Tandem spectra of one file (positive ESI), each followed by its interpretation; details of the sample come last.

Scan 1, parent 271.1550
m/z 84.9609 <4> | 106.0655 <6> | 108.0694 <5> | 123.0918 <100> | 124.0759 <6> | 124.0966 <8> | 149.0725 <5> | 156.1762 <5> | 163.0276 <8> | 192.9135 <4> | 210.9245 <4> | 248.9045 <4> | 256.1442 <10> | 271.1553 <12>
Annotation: Ion formula probably C15H19N4O+. Estimated probability 0.54. Retention 127 s.
Chance of each structure for C15H18N4O [M+H]+: 1,3-bis(5-amino-2-methylphenyl)urea, Cc1ccc(N)cc1NC(=O)Nc1cc(N)ccc1C 0.23; 1,3-bis(3-amino-4-methylphenyl)urea, Cc1ccc(NC(=O)Nc2ccc(C)c(N)c2)cc1N 0.07; something else 0.70
Peak assignments: 106.0655 C7H8N+; 123.0918 C7H11N2+; 124.0759 C7H10NO+; 149.0725 C8H9N2O+; 271.1553 precursor

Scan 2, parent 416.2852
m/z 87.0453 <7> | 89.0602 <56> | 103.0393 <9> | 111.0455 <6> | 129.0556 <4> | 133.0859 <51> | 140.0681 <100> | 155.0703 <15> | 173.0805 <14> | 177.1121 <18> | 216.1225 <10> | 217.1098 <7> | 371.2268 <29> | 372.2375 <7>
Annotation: Likely formula C18H38O9 ([M+NH4]+, ion C18H42NO9+). This scan alone may not settle the call. Estimated probability 0.78. Retention 126 s.
Chance of each structure for C18H38O9 [M+NH4]+: 3,6,9,12,15,18,21,24-octaoxahexacosan-1-ol, CCOCCOCCOCCOCCOCCOCCOCCOCCO 0.30; something else 0.70
Peak assignments: 87.0453 C4H7O2+; 89.0602 C4H9O2+; 103.0393 C4H7O3+; 111.0455 C6H7O2+; 129.0556 C6H9O3+; 177.1121 C8H17O4+; 216.1225 C10H18NO4+; 371.2268 C16H35O9+ loss of C2H7N

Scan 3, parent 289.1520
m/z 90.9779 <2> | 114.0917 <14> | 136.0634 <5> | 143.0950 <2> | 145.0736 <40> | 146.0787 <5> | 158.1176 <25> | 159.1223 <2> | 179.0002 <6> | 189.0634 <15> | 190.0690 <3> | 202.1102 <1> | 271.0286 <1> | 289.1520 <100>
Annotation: Ion formula probably C14H22N2NaO3+. Another ion of the same compound would help confirm this. Estimated probability 0.84. Retention 123 s.
Peak assignments: 90.9779 C3NaO2+; 114.0917 C6H12NO+; 145.0736 C7H10N2Na+; 158.1176 C8H16NO2+; 189.0634 C8H10N2NaO2+; 289.1520 precursor

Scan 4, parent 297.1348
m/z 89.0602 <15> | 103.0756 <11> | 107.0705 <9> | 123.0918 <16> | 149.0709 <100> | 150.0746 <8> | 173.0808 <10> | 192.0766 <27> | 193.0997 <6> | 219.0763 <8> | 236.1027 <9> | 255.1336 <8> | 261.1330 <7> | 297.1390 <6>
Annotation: Ion formula probably C16H17N4O2+. Another ion of the same compound would help confirm this. Estimated probability 0.65. Retention 131 s.
Peak assignments: 103.0756 C5H11O2+; 123.0918 C7H11N2+; 149.0709 C8H9N2O+; 192.0766 C9H10N3O2+

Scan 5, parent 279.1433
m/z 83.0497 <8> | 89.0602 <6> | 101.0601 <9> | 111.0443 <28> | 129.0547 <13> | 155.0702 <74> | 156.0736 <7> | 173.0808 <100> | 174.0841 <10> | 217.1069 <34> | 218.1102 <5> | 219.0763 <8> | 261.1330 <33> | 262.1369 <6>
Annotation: Tentatively O=C(CCCCC(=O)OCCOCCO)OCCO or a related isomer (C12H22O7, [M+H]+). Likely class: Fatty Acyls. Estimated probability 0.52. Retention 128 s.
Chance of each structure for C12H22O7 [M+H]+: O=C(CCCCC(=O)OCCOCCO)OCCO 0.27; 6-[2-[2-(2-hydroxyethoxy)ethoxy]ethoxy]-6-oxohexanoic acid, O=C(O)CCCCC(=O)OCCOCCOCCO 0.03; something else 0.70
Peak assignments: 83.0497 C5H7O+; 89.0602 C4H9O2+; 101.0601 C5H9O2+; 111.0443 C6H7O2+; 129.0547 C6H9O3+; 217.1069 C10H17O5+ loss of C2H6O2; 261.1330 C12H21O6+ loss of H2O

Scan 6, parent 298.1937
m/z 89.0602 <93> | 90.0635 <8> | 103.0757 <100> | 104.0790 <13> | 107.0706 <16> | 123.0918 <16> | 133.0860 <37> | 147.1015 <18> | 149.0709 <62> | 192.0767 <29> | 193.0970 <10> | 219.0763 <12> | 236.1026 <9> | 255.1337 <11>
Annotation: Likely formula C13H28O7 ([M+H]+, ion C13H29O7+). The selected precursor is its M+1 isotope peak. Estimated probability 0.84. Retention 127 s.

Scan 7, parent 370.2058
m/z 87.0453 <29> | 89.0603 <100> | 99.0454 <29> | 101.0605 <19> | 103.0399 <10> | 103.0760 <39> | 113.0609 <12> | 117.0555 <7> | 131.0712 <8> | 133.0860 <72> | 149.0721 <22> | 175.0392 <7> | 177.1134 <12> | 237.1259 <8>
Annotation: Ion formula probably C15H32NO9+. Estimated probability 0.55. Retention 129 s.
Peak assignments: 87.0453 C4H7O2+; 89.0603 C4H9O2+; 99.0454 C5H7O2+; 101.0605 C5H9O2+; 103.0399 C4H7O3+; 103.0760 C5H11O2+; 113.0609 C6H9O2+; 117.0555 C5H9O3+; 131.0712 C6H11O3+; 175.0392 C10H7O3+; 177.1134 C8H17O4+

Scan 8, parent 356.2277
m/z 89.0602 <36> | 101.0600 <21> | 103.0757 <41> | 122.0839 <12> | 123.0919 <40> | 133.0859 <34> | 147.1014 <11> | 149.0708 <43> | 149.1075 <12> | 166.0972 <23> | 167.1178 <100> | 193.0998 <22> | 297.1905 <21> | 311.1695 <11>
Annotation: Ion formula probably C15H34NO8+. This spectrum alone may not be enough to confirm it. Retention 126 s.

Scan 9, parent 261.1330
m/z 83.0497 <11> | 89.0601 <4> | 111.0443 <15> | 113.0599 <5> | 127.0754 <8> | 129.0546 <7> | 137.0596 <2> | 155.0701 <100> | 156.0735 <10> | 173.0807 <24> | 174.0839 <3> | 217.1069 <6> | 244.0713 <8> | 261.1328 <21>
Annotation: Likely magnesium adduct ion: MgC12H19N3O2+. Estimated probability 0.65. Retention 129 s.

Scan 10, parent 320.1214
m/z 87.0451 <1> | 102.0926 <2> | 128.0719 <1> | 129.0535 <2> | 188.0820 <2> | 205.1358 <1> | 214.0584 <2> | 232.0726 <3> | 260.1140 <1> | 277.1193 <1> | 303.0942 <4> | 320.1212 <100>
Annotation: Likely formula C13H19N3O5 ([M+Na]+, ion C13H19N3NaO5+). Estimated probability 0.88. Retention 130 s.
Peak assignments: 87.0451 C4H7O2+; 102.0926 C5H12NO+; 128.0719 C6H10NO2+; 188.0820 C10H10N3O+; 205.1358 C12H17N2O+; 214.0584 C9H9N3NaO2+; 232.0726 C11H10N3O3+ loss of C2H9NaO2; 277.1193 C12H18N2NaO4+ loss of HNCO; 303.0942 C13H16N2NaO5+ loss of NH3; 320.1212 precursor

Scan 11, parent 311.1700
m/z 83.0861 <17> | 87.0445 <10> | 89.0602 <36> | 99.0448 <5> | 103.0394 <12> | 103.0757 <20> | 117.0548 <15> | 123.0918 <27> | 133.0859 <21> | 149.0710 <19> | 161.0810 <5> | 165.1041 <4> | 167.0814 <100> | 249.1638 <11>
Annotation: Ion formula probably C13H27O8+. Much of the strong signal is not assigned to this ion. Retention 125 s.

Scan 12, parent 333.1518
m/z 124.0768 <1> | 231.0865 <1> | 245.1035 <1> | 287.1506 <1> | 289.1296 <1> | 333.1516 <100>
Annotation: Ion formula probably C13H26NaO8+. This scan alone may not settle the call. Retention 123 s.

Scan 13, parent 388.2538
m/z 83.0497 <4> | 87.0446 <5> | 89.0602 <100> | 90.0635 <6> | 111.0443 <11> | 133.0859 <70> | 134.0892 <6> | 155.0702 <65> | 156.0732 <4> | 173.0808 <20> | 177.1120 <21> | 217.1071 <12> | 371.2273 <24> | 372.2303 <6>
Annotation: Tentatively Octaethylene glycol, OCCOCCOCCOCCOCCOCCOCCOCCO (C16H34O9, [M+NH4]+). Likely class: Organooxygen compounds. Estimated probability 0.54. Retention 124 s.
Chance of each structure for C16H34O9 [M+NH4]+: Octaethylene glycol, OCCOCCOCCOCCOCCOCCOCCOCCO 0.54; something else 0.46
Peak assignments: 83.0497 C5H7O+; 87.0446 C4H7O2+; 89.0602 C4H9O2+; 111.0443 C6H7O2+; 177.1120 C8H17O4+; 371.2273 C16H35O9+ loss of NH3

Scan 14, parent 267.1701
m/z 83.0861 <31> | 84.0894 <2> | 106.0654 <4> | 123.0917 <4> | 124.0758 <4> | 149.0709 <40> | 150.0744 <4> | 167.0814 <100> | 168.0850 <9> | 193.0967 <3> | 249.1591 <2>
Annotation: Ion formula probably C14H23N2O3+. Estimated probability 0.86. Retention 122 s.
Peak assignments: 83.0861 C6H11+; 149.0709 C8H9N2O+; 167.0814 C8H11N2O2+

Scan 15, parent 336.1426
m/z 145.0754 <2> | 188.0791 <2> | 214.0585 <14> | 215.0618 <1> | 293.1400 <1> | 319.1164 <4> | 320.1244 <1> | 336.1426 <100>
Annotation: Likely formula C16H19N5O2 ([M+Na]+, ion C16H19N5NaO2+). Estimated probability 0.82. Retention 131 s.
Peak assignments: 188.0791 C8H11N3NaO+; 214.0585 C9H9N3NaO2+; 293.1400 C15H18N4NaO+ loss of HNCO; 319.1164 C16H16N4NaO2+ loss of NH3; 336.1426 precursor

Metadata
Organism: Homo sapiens
Acquired on: Q Exactive
Preparation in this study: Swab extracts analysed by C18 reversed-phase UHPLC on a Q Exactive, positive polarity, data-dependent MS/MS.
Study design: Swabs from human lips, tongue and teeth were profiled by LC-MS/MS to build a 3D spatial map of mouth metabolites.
Material: mouth swab
Method: C18 RP-UHPLC, Q Exactive, positive mode
Data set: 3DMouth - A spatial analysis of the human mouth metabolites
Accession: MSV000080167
